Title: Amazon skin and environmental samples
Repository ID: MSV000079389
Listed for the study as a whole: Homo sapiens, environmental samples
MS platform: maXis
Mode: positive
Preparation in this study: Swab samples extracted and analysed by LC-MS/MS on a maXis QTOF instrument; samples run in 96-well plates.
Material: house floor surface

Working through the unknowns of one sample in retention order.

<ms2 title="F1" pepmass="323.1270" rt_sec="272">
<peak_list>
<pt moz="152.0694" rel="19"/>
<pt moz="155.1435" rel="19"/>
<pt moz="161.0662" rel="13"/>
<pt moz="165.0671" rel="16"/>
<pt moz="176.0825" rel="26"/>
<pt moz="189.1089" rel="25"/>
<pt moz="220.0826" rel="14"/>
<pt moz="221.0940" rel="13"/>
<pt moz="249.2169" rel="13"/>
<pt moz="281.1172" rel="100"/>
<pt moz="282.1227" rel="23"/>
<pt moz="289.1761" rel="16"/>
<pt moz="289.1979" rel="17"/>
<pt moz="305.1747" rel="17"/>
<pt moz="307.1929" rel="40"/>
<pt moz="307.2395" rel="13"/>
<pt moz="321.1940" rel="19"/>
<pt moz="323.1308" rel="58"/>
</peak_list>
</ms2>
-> Precursor loses C2H2O to 281.1172. Low-mass fragments fit 155.1435 C10H19O+.

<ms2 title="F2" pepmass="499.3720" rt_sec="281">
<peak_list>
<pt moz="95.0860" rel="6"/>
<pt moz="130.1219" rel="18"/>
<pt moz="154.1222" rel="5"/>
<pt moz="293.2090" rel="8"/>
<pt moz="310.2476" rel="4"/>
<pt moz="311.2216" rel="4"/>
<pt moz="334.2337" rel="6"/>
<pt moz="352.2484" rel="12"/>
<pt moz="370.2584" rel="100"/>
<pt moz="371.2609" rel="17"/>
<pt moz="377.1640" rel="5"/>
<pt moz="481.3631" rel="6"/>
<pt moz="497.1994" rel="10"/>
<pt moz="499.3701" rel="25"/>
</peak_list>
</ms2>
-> Low-mass fragments fit 95.0860 C7H11+. Ranked ion formulas (unconfirmed): C27H51N2O6+, score 0.30.

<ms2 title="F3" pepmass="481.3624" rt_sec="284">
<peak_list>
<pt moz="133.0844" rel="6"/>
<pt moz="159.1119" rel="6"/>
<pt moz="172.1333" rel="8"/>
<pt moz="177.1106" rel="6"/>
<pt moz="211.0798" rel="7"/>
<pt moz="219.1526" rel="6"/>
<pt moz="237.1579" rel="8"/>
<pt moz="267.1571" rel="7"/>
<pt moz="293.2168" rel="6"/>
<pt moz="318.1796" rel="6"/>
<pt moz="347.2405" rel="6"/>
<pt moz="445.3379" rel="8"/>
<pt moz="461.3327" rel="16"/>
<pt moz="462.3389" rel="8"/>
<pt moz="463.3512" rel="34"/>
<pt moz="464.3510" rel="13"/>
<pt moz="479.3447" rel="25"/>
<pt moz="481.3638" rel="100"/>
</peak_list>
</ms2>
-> Precursor loses H2O to 463.3512.

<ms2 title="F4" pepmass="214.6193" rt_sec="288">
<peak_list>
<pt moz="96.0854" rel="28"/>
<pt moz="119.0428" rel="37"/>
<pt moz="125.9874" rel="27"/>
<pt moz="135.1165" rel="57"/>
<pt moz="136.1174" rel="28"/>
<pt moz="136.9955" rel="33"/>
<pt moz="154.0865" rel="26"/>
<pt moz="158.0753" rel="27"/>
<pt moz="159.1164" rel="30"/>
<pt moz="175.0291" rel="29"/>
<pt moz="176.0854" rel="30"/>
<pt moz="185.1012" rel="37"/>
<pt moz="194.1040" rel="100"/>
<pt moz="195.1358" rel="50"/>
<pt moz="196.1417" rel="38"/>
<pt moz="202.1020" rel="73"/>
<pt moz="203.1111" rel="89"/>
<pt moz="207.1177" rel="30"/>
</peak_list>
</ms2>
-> Not annotated.

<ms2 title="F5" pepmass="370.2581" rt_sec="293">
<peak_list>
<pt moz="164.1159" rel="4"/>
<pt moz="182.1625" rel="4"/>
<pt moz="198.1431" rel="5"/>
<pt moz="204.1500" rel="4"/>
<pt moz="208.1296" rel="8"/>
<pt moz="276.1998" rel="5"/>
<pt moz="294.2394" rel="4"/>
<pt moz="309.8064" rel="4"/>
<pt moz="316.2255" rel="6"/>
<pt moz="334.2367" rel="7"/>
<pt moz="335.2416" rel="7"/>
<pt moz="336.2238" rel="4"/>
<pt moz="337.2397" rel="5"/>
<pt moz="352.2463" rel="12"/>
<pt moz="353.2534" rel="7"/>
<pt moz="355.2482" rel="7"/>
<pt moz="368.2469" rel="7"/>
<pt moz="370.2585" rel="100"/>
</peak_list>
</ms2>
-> Ion formula probably C20H36NO5+. This scan alone may not settle the call.

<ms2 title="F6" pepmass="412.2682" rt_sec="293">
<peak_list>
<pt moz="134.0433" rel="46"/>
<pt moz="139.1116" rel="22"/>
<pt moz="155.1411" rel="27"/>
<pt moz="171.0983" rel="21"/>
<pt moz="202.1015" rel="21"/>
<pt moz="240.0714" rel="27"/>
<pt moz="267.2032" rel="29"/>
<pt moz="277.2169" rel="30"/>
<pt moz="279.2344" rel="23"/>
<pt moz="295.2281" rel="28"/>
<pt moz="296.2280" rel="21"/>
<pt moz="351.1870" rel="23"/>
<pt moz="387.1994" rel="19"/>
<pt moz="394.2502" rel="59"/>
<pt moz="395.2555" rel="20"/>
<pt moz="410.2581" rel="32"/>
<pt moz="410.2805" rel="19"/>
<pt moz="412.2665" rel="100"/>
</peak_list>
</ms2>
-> No confident match or formula.

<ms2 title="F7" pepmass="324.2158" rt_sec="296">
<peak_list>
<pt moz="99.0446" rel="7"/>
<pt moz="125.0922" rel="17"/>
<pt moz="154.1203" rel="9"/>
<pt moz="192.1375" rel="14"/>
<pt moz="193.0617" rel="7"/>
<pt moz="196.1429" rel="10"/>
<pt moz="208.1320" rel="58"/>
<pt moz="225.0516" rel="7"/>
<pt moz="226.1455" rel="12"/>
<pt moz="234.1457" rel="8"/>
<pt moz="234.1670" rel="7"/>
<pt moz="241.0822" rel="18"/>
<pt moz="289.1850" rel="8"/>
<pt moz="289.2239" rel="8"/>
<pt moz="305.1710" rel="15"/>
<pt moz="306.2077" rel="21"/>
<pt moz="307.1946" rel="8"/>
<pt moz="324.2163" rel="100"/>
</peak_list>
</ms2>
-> Low-mass fragments fit 99.0446 C5H7O2+.

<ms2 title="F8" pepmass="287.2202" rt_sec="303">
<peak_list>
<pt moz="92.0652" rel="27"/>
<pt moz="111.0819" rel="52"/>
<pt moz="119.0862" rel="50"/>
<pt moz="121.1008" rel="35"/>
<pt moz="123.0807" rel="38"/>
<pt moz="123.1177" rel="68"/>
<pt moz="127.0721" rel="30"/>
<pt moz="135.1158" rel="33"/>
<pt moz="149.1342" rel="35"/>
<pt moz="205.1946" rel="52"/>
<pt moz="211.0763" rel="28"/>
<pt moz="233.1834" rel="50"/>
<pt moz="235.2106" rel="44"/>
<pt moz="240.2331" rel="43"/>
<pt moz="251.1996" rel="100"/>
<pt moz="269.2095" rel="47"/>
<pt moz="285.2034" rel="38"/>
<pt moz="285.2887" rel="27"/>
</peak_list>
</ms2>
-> Precursor loses H2O to 269.2095, 2 H2O to 251.1996.

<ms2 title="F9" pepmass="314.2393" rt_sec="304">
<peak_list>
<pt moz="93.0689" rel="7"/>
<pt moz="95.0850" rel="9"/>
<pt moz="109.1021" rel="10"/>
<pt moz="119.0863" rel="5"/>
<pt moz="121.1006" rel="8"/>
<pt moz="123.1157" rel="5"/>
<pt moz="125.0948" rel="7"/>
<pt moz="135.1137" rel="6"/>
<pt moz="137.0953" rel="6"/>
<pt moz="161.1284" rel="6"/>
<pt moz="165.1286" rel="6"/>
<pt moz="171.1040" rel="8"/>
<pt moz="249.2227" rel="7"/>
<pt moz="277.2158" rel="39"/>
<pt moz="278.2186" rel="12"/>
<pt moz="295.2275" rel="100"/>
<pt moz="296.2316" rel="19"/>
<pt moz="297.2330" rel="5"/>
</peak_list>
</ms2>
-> Low-mass fragments fit 109.1021 C8H13+, 95.0850 C7H11+.

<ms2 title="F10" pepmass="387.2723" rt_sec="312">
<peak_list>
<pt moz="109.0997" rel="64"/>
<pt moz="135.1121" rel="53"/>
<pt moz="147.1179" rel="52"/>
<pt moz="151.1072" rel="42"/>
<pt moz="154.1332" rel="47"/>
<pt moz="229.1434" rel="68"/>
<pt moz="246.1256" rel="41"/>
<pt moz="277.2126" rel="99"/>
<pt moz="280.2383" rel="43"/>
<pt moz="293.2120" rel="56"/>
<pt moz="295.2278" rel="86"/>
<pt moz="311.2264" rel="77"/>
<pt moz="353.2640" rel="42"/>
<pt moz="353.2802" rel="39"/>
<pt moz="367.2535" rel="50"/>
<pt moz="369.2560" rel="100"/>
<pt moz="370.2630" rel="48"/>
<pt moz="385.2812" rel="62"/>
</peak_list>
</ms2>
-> Ion formula probably C21H39O6+. This scan alone may not settle the call. Much of the strong signal is not assigned to this ion.

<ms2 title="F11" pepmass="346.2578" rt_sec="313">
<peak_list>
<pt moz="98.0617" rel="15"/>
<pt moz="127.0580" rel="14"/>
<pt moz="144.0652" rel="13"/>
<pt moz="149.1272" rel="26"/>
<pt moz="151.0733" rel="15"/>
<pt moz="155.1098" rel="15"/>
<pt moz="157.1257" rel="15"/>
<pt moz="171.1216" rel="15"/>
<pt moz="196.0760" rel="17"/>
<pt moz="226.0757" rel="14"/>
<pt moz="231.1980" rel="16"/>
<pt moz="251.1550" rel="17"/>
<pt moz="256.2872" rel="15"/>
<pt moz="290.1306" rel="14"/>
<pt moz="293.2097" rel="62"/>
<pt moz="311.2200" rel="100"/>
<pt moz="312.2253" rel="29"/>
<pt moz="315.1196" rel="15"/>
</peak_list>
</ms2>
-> Precursor loses H2O + NH3 to 311.2200. Low-mass fragments fit 144.0652 C6H10NO3+. Ranked ion formulas (unconfirmed): C18H36NO5+, score 0.12.

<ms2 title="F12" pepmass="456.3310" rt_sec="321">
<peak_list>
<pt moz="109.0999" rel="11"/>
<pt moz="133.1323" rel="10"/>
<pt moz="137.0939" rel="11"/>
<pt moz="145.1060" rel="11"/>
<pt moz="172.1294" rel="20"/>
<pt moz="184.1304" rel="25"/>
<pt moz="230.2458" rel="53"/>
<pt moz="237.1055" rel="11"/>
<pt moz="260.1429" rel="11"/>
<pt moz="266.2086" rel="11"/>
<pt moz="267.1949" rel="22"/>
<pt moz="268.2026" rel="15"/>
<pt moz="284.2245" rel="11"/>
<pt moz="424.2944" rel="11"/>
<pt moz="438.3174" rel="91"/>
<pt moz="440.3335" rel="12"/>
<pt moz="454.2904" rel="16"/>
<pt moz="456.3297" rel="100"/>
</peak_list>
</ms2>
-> No annotation.

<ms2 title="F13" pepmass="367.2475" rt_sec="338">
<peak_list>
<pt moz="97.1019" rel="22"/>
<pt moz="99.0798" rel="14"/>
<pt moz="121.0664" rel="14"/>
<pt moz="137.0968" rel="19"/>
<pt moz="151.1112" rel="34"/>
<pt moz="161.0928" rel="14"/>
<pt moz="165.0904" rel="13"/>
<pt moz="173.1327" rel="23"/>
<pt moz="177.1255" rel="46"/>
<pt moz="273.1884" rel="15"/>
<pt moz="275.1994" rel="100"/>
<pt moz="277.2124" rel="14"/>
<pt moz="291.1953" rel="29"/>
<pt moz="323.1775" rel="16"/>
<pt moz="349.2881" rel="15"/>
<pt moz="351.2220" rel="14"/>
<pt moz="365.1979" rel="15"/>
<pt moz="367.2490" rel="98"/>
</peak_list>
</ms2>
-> Ion formula probably C21H35O5+. Estimated probability 0.81.
Peak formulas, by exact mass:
97.1019 C7H13+
99.0798 C6H11O+
137.0968 C9H13O+
151.1112 C10H15O+
165.0904 C10H13O2+
173.1327 C13H17+
275.1994 C18H27O2+
291.1953 C18H27O3+
367.2490 precursor

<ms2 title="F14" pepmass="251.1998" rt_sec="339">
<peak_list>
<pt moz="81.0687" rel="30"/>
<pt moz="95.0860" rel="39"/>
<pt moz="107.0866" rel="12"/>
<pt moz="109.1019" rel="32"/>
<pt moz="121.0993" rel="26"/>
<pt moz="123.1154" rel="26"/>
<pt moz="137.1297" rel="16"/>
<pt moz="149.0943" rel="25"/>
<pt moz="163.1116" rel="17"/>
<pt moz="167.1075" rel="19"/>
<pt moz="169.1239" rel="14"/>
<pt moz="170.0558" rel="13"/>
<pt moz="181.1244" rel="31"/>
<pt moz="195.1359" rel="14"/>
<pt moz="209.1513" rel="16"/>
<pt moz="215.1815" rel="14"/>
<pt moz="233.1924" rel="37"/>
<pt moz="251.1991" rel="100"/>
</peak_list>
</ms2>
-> Composition C16H27O2+; not identified further. This scan alone may not settle the call.

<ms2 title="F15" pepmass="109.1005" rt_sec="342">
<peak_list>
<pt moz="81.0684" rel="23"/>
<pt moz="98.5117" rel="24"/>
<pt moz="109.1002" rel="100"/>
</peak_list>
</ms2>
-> Composition C8H13+; not identified further. May be an in-source fragment.

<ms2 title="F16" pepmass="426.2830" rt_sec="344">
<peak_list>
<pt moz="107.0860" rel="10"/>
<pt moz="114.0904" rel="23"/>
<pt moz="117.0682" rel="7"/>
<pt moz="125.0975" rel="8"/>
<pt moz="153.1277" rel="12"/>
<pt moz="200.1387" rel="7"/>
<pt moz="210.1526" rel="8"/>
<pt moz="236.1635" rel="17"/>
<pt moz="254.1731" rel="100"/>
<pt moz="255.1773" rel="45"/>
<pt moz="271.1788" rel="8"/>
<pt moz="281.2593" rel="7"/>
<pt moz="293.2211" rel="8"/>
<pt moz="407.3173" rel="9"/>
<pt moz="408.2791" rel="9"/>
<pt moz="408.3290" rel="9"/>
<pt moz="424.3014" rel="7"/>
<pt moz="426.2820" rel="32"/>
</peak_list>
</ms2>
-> Low-mass fragments fit 153.1277 C10H17O+, 107.0860 C8H11+.

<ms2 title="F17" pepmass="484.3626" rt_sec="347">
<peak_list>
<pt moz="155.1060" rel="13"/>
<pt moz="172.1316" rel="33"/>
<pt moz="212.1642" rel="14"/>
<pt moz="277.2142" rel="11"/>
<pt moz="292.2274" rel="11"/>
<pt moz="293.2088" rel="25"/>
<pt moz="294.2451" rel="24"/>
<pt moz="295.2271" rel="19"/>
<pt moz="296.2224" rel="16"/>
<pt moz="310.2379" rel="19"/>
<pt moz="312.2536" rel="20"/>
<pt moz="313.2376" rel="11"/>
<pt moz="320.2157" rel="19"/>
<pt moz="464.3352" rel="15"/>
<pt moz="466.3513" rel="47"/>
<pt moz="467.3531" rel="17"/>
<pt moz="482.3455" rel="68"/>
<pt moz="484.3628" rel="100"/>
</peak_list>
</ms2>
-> Precursor loses H2O to 466.3513.

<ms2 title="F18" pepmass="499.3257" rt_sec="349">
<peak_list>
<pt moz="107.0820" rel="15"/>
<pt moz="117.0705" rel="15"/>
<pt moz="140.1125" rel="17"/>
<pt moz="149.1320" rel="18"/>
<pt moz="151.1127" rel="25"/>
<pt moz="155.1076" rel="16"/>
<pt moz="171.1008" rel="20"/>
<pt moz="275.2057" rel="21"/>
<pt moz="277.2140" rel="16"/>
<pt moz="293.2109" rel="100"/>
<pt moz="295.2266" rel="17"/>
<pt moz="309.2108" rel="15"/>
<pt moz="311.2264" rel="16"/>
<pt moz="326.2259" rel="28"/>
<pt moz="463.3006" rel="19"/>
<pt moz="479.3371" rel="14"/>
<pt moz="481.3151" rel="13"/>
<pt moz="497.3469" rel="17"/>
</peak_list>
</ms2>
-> Precursor loses H2O to 481.3151. Low-mass fragments fit 155.1076 C9H15O2+, 151.1127 C10H15O+, 149.1320 C11H17+, 117.0705 C9H9+.

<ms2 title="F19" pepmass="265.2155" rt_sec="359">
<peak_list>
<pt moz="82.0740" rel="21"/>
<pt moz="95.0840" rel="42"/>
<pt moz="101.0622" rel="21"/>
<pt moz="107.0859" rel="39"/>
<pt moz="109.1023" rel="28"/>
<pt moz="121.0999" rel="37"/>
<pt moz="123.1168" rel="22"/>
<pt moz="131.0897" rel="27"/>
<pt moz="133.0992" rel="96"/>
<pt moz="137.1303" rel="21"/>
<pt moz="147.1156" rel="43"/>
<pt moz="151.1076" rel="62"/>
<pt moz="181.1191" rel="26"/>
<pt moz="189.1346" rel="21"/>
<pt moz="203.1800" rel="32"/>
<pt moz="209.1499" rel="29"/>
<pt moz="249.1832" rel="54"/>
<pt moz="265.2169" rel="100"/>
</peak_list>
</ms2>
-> Ion formula probably C17H29O2+. This scan alone may not settle the call. Much of the strong signal is not assigned to this ion.

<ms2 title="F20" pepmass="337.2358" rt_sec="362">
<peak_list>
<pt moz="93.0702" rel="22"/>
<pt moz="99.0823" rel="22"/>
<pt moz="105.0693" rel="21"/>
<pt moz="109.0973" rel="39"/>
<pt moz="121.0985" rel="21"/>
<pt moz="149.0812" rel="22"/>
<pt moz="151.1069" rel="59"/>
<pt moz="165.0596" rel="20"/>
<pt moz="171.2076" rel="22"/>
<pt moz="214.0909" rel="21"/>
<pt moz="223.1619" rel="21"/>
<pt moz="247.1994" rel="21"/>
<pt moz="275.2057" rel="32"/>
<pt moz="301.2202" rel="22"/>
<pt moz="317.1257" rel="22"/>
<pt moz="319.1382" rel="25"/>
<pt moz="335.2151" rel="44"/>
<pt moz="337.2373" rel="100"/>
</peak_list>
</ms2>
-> Ion formula probably C20H33O4+. This scan alone may not settle the call. Much of the strong signal is not assigned to this ion.

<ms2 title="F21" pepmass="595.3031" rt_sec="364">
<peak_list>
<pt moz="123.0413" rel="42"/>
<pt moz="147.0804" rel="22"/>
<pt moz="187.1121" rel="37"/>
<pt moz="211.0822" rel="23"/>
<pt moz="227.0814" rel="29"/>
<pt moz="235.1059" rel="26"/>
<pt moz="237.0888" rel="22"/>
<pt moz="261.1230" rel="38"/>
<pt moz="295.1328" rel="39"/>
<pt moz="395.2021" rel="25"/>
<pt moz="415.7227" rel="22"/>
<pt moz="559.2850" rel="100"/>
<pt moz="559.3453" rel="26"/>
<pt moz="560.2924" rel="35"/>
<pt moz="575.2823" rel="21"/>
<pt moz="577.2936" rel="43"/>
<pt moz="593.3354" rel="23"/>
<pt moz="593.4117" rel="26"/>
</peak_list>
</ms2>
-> Precursor loses H2O to 577.2936. Ranked ion formulas (unconfirmed): C28H48N2NaO8S+, score 0.09.

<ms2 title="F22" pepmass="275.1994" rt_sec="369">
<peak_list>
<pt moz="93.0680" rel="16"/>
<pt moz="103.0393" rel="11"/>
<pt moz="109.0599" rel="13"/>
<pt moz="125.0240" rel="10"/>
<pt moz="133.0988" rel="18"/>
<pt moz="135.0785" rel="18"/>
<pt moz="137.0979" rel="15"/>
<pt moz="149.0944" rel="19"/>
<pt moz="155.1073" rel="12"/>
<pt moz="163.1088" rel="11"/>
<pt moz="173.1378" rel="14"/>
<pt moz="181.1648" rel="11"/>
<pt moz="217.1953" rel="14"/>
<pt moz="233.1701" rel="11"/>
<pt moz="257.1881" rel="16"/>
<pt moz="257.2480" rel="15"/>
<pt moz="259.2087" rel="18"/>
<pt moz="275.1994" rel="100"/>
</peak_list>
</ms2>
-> Ion formula probably C18H27O2+. This scan alone may not settle the call. Much of the strong signal is not assigned to this ion.

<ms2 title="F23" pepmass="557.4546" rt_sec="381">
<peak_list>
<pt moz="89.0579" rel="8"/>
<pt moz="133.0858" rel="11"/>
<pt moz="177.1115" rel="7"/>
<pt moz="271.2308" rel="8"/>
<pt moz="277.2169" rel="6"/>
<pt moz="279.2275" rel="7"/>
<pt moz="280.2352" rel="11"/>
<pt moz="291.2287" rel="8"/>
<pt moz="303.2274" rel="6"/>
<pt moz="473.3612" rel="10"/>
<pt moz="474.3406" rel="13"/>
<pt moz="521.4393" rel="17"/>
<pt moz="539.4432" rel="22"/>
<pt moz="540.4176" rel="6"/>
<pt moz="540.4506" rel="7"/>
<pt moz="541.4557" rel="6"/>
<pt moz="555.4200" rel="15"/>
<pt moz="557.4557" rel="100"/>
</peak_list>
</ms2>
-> Precursor loses H2O to 539.4432.

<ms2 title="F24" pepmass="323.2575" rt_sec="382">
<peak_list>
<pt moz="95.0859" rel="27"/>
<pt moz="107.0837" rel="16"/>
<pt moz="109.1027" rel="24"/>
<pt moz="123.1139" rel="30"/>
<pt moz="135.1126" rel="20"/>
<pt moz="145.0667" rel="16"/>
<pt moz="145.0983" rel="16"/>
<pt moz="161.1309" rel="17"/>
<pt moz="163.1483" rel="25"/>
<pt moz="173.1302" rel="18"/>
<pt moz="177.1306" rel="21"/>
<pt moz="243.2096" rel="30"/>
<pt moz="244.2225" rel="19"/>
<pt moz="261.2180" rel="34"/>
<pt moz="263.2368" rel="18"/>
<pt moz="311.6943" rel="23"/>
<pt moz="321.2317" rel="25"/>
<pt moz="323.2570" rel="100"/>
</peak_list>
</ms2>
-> Ion formula probably C20H35O3+. Much of the strong signal is not assigned to this ion.

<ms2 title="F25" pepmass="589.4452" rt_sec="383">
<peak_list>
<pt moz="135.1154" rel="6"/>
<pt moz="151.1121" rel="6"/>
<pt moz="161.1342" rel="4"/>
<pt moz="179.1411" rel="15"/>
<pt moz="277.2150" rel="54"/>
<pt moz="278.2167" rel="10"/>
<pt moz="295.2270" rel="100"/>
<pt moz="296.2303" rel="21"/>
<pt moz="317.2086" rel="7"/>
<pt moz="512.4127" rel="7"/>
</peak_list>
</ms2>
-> Ion formula probably C36H61O6+. Another ion of the same compound would help confirm this. Estimated probability 0.70.
Peak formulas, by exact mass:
151.1121 C10H15O+
277.2150 C18H29O2+
295.2270 C18H31O3+
